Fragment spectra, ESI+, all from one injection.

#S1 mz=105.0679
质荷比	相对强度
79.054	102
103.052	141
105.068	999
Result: Composition C8H9+; not identified further. Retention 3.2 min.

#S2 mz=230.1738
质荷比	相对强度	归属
85.893	18
86.093	833
87.100	112
99.079	231	C6H11O+
100.084	24
100.909	16
101.057	17
120.152	27
132.100	999	C6H14NO2+
133.102	66
135.090	16
149.067	17
154.101	17
163.061	22
170.045	21
173.046	17
180.075	18
181.095	155
184.169	133	C11H22NO+
201.050	18
218.156	18
230.173	66	C12H24NO3+ (precursor)
Result: C12H24NO3+; most likely C12H23NO3 as [M+H]+. No structure assigned. A better scan would help confirm this. Confidence 0.92. Retention 3.2 min.

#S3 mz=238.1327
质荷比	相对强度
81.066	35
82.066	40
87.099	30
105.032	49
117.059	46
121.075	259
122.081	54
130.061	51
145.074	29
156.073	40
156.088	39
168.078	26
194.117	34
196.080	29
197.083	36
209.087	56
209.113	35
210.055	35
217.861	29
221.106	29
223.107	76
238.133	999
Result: Ranked ion formulas (unconfirmed): C15H16N3+ (41% of fragment height). Top candidate: [M+H]+ of C15H15N3. Under C15H16N3+: main product ions: 221.106 C15H13N2+, 168.078 C12H10N+, 145.074 C9H9N2+, 121.075 C7H9N2+, 82.066 C5H8N+. Retention 3.2 min.

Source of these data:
Organism: Enterococcus faecium
Mass spectrometer: maXis 4G
Material: culture supernatant
Extract: solid-phase extraction, methanol eluate
Medium: tryptic soy broth
Data set: AMG Bloom Attack
